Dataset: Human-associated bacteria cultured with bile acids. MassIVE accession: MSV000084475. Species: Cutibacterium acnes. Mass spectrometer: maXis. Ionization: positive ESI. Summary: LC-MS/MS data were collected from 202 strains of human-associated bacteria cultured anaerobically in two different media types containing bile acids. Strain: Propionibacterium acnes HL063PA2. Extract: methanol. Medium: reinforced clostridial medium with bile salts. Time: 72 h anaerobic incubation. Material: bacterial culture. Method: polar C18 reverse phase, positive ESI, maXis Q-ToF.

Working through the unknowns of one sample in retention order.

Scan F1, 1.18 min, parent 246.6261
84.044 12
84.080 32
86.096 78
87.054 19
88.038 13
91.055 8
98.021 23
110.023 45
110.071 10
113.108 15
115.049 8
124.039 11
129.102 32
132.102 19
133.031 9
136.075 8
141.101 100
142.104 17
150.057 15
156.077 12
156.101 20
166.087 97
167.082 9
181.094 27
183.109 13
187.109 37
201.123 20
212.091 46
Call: No formula scored well. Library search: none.

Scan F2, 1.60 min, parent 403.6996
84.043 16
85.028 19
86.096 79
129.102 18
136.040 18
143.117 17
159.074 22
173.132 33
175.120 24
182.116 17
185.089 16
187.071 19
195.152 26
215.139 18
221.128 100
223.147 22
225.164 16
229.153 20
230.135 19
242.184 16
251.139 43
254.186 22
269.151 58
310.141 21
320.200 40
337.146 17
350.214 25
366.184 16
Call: By mass alone: 173.132 C13H17+, 129.102 C6H13N2O+, 86.096 C5H12N+, 85.028 C4H5O2+. Commonly read as 86.096 (leucine or isoleucine immonium), though other structures fit. No formula scored well. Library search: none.

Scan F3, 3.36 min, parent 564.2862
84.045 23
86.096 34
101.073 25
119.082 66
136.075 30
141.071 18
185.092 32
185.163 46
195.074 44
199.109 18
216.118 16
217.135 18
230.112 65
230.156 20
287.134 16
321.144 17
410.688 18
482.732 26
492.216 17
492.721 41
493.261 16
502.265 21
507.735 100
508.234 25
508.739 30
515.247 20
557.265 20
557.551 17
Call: By mass alone: 86.096 C5H12N+, 84.045 C4H6NO+. Commonly read as 86.096 (leucine or isoleucine immonium), 84.045 (glutamate or glutamine fragment), though other structures fit. No formula scored well. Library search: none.

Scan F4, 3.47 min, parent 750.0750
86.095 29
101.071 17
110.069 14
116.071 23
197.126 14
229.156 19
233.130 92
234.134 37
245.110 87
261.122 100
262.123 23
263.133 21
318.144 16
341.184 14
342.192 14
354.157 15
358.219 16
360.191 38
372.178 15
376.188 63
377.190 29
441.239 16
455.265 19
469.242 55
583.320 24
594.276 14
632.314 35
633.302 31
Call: By mass alone: 116.071 C5H10NO2+, 101.071 C4H9N2O+. No formula scored well. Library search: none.

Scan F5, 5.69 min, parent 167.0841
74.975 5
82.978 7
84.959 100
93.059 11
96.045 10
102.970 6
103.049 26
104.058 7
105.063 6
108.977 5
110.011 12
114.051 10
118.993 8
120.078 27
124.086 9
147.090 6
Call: No formula scored well. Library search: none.

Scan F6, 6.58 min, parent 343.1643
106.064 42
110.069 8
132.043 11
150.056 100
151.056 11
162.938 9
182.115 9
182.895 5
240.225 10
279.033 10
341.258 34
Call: Tentative composition C19H23N2O4+. A better scan would help confirm this.
